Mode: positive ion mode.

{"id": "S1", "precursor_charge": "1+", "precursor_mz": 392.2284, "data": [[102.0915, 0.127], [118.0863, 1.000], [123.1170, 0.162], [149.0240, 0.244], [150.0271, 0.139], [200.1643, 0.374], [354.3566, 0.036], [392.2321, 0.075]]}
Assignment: Candidate ion formulas, none certain: C18H34NO8+ (84% of fragment height). If C18H34NO8+: assigned ions: 200.1643 C11H22NO2+, 149.0240 C8H5O3+, 123.1170 C9H15+. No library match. Eluted at 2.1 min.

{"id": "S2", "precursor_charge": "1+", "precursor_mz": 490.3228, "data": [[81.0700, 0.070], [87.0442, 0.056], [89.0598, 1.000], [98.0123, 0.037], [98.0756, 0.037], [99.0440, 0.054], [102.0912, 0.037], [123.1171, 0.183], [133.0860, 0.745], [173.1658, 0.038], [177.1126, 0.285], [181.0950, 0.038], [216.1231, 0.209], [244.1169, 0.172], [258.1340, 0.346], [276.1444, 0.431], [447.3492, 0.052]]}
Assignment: Ion formula probably C21H48NO11+. Confidence 0.61. Eluted at 2.5 min.
Fragment ions: 81.0700 C6H9+ | 87.0442 C4H7O2+ | 89.0598 C4H9O2+ | 99.0440 C5H7O2+ | 123.1171 C9H15+ | 133.0860 C6H13O3+ | 177.1126 C8H17O4+ | 216.1231 C10H18NO4+ | 244.1169 C11H18NO5+ | 258.1340 C12H20NO5+

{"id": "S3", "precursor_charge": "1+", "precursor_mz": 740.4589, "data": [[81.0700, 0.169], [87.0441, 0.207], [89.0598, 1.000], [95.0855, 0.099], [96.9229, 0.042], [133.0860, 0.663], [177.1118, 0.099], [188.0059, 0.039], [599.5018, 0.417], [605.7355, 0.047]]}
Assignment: Likely HO-PEG16-OH, OCCOCCOCCOCCOCCOCCOCCOCCOCCOCCOCCOCCOCCOCCOCCOCCO (C32H66O17, [M+NH4]+). Likely class: Organooxygen compounds. Confidence 0.80. Eluted at 2.8 min.
Possible structures for C32H66O17 [M+NH4]+ (probability): HO-PEG16-OH, OCCOCCOCCOCCOCCOCCOCCOCCOCCOCCOCCOCCOCCOCCOCCOCCO, p=0.80 | not listed, p=0.20
Fragment ions: 81.0700 C6H9+ | 87.0441 C4H7O2+ | 89.0598 C4H9O2+ from *CCOCCO | 95.0855 C7H11+ | 133.0860 C6H13O3+ from *CCOCCOCCO | 177.1118 C8H17O4+ from *CCOCCOCCOCCO

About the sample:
Mass spectrometer: Q-Exactive
Study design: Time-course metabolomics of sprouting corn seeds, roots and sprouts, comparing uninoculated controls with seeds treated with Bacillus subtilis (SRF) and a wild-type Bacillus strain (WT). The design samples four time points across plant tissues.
This injection: run type: blank
Data set: Corn Time Laps II
Keywords: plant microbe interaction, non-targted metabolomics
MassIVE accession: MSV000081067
